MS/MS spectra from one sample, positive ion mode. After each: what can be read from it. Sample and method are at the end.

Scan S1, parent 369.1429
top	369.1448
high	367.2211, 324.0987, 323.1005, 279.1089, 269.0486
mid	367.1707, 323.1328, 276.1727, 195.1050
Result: Ion formula probably C20H21N2O5+. A better scan would help confirm this. Eluted at 3.8 min.

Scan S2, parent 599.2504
top	299.1413 [C20H17N3+•], 255.1116
high	599.2441 [precursor], 597.2432, 581.2400 [C33H33N4O6+], 302.1243, 301.1189 [C16H17N2O4+], 300.1446, 284.1227, 227.1232 [C7H19N2O6+]
Result: Ion formula probably C33H35N4O7+. Class: Tetrapyrroles and derivatives. Eluted at 3.9 min.

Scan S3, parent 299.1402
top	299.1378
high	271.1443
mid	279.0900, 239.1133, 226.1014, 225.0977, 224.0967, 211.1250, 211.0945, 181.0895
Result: Ion formula probably C17H19N2O3+. A better scan would help confirm this. Eluted at 3.6 min.

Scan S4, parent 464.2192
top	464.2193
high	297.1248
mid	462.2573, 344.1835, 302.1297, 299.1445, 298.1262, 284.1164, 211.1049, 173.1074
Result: Ion formula probably C26H30N3O5+. A better scan would help confirm this. Eluted at 3.9 min.

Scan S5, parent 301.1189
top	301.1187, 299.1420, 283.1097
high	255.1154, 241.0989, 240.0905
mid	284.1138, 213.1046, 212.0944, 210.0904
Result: The ion is C16H17N2O4+. A better scan would help confirm this. Eluted at 3.5 min.

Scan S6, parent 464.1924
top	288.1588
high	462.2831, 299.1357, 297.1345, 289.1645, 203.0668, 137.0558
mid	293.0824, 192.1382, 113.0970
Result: Ion formula probably C23H30NO9+. A better scan would help confirm this. Eluted at 3.6 min.

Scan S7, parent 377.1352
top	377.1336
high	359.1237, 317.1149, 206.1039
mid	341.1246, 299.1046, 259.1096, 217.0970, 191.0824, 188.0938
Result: Precursor loses H2O to 359.1237. No formula scored well. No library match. Eluted at 3.5 min.

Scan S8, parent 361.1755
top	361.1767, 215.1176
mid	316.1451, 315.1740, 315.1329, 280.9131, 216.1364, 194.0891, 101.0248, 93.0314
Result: Precursor loses C2H6O to 315.1329, C6H10O4 to 215.1176. Ranked ion formulas (unconfirmed): C19H25N2O5+ (44% of fragment height). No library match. Eluted at 3.9 min.

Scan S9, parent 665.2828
top	333.1447 [C17H21N2O5+]
high	334.1507, 301.1162 [C13H19NO7+•]
mid	335.1502, 315.1361, 297.1200 [C12H17N4O5+], 231.1132 [C13H15N2O2+], 217.1002, 174.0928
low	255.1145
Result: Ion formula probably C34H41N4O10+. A better scan would help confirm this. Eluted at 3.4 min.

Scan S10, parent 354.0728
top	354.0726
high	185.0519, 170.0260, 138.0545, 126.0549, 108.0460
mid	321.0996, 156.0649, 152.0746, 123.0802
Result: [M+H]+ of C15H13F2N3O3S; best candidate, uncertain: 4'-O-Demethyl pantoprazole sulfide, COc1c(CSc2nc3ccc(OC(F)F)cc3[nH]2)[nH]ccc1=O. Eluted at 3.5 min.

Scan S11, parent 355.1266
top	355.1269 [precursor]
high	323.1001 [C16H16N2NaO4+]
mid	324.1036, 279.1111 [C15H16N2NaO2+]
low	320.3533, 311.1373 [C16H20N2NaO3+], 297.1210 [C15H18N2NaO3+], 255.1129, 138.0583, 110.0593
Result: Ion C17H20N2NaO5+, likely [M+Na]+ of C17H20N2O5; structure open. Another ion of the same compound would help confirm this. Eluted at 3.4 min.

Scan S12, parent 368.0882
top	368.0873 [precursor]
high	184.0436, 152.0711, 122.0606, 92.0494 [C6H6N+]
mid	185.0444, 153.0765, 138.0544 [C7H8NO2+ (piece *c1nccc(OC)c1OC)]
low	324.1275, 317.0834 [C15H15N3O3S+•]
Result: [M+H]+ of C16H15F2N3O3S, probably Pantoprazole sulfide, COc1ccnc(CSc2nc3ccc(OC(F)F)cc3[nH]2)c1OC. Class: Benzimidazoles. Eluted at 3.6 min.
Possible structures for C16H15F2N3O3S [M+H]+ (probability): Pantoprazole sulfide, COc1ccnc(CSc2nc3ccc(OC(F)F)cc3[nH]2)c1OC: 0.82; other: 0.18

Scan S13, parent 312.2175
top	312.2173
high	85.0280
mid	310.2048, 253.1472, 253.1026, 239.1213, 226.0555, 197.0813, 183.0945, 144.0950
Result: Ion C17H30NO4+, likely [M+H]+ of C17H29NO4; structure open. Eluted at 3.9 min.

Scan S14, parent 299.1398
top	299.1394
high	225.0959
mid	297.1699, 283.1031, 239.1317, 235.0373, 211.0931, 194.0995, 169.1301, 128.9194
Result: Ion formula probably C17H19N2O3+. A better scan would help confirm this. Eluted at 3.5 min.

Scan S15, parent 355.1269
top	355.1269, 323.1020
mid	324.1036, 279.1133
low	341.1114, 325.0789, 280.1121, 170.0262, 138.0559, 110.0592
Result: The ion is C17H20N2NaO5+. Another ion of the same compound would help confirm this. Eluted at 3.5 min.

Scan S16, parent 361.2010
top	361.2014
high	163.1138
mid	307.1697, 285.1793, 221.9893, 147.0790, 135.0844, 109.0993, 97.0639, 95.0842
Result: Ion formula probably C21H29O5+. Eluted at 3.8 min.

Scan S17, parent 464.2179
top	464.2175 [precursor]
high	297.1245 [C17H17N2O3+]
mid	298.1296, 288.1577, 197.1086
low	376.1668, 344.1786, 330.1614, 249.1080, 225.1057
Result: Ion formula probably C26H30N3O5+. A better scan would help confirm this. Eluted at 3.9 min.

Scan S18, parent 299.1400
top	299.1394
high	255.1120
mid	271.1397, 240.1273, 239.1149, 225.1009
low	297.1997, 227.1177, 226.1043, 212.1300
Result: Ion formula probably C17H19N2O3+. Eluted at 3.6 min.

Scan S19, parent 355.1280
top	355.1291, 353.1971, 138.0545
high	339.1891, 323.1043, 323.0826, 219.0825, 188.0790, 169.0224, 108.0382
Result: Ion formula probably C17H20N2NaO5+. A better scan would help confirm this. Eluted at 3.4 min.

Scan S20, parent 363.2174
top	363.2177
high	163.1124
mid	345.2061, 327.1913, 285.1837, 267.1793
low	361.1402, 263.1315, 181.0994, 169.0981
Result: Ion C21H31O5+, likely [M+H]+ of C21H30O5; structure open. Eluted at 3.4 min.

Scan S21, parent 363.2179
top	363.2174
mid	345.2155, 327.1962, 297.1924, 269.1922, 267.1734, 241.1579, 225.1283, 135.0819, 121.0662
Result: Ion C21H31O5+, likely [M+H]+ of C21H30O5; structure open. Eluted at 3.7 min.

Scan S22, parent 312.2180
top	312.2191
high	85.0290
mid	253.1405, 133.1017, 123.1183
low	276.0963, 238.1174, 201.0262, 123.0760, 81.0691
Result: Small ions: 133.1017 C10H13+, 85.0290 C4H5O2+. No formula scored well. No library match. Eluted at 3.9 min.

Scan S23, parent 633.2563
top	301.1213, 255.1126 [C15H15N2O2+]
high	615.2588, 302.1221, 299.1397 [C17H19N2O3+], 241.0965 [C14H13N2O2+]
mid	496.9301, 211.0842 [C10H13NO4+•], 189.1077, 139.0788
Result: Ion formula probably C33H37N4O9+. The call may need more than this one scan. Eluted at 3.5 min.

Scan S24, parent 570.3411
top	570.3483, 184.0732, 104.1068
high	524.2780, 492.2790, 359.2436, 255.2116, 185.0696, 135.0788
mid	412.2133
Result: Small ions: 104.1068 C5H14NO+. Commonly read as 104.1068 (choline), though other structures fit. No formula scored well. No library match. Eluted at 3.7 min.

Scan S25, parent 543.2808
top	331.2272 [C21H31O3+]
high	507.5005, 507.2582 [C27H39O9+], 349.2373 [C21H33O4+], 313.2177, 271.2059 [C19H27O+]
mid	489.2574, 332.2325, 289.2179, 159.0284 [C6H7O5+]
Result: Ion C27H43O11+, likely [M+H]+ of C27H42O11; structure open. Eluted at 3.6 min.
Possible structures for C27H42O11 [M+H]+ (probability): Cortolone-3-glucuronide, CC12CC(OC3OC(C(=O)O)C(O)C(O)C3O)CCC1CCC1C2C(=O)CC2(C)C1CCC2(O)C(O)CO: 0.14; CC12CCC(OC3OC(C(=O)O)C(O)C(O)C3O)CC1CCC1C2C(=O)CC2(C)C1CCC2(O)C(O)CO: 0.05; other: 0.81

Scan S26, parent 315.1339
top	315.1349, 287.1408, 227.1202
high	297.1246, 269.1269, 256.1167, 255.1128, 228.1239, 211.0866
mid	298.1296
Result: The ion is C17H19N2O4+. A better scan would help confirm this. Eluted at 3.7 min.

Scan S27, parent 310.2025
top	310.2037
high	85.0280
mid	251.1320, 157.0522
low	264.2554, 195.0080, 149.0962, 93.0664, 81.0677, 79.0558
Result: Small ions: 149.0962 C10H13O+, 85.0280 C4H5O2+. No formula scored well. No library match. Eluted at 3.5 min.

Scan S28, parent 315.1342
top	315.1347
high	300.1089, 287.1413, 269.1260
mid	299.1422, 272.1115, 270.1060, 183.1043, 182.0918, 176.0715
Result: Ion C17H19N2O4+, likely [M+H]+ of C17H18N2O4; structure open. Eluted at 3.6 min.

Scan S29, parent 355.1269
top	355.1285 [precursor], 323.1002 [C16H16N2NaO4+]
mid	324.1012, 279.1108 [C15H16N2NaO2+], 170.0253, 138.0542 [C7H8NO2+]
low	325.1124, 185.0494, 171.0315, 126.0561
Result: Ion C17H20N2NaO5+, likely [M+Na]+ of C17H20N2O5; structure open. Eluted at 3.5 min.

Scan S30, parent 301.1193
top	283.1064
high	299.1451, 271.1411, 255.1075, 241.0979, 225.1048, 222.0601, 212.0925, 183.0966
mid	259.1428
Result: Ion formula probably C16H17N2O4+. Eluted at 3.9 min.

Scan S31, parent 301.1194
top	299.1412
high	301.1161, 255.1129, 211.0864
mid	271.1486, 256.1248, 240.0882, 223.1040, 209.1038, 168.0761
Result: Ion formula probably C16H17N2O4+. A better scan would help confirm this. Eluted at 3.6 min.

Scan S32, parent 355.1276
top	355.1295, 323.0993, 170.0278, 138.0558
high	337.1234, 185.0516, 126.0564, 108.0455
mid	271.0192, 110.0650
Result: Ion formula probably C17H20N2NaO5+. A better scan would help confirm this. Eluted at 3.5 min.

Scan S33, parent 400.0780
top	400.0782 [precursor]
mid	336.1169 [C16H16F2N3O3+], 185.0521 [C8H7F2N2O+ (piece *c1nc2ccc(OC(F)F)cc2[nH]1)], 168.0659, 152.0711, 138.0551 [C7H8NO2+ (piece *c1nccc(OC)c1OC)], 122.0602, 92.0496
low	304.0900 [C15H12F2N3O2+], 153.0768
Result: [M+H]+ of C16H15F2N3O5S, probably COc1ccnc(CS(=O)(=O)c2nc3ccc(OC(F)F)cc3[nH]2)c1OC. Class: Benzimidazoles. Eluted at 3.8 min.
Possible structures for C16H15F2N3O5S [M+H]+ (probability): COc1ccnc(CS(=O)(=O)c2nc3ccc(OC(F)F)cc3[nH]2)c1OC: 0.81; other: 0.19

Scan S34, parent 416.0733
top	416.0723 [precursor], 232.0285 [C5H11FNO6S+], 185.0500 [C11H6FN2+], 168.0654
high	299.1435, 237.1118 [C11H15N3O3+•], 233.0394
mid	320.0840 [C15H12F2N3O3+], 223.0974, 186.0541
Result: Ion formula probably C16H16F2N3O6S+. Eluted at 3.6 min.

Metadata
Species: Homo sapiens
Instrument: maXis 4G
Preparation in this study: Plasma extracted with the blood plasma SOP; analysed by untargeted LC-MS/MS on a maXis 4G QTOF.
Clinical group: healthy
Material: blood plasma
Project: Nobel twin study blood plasma
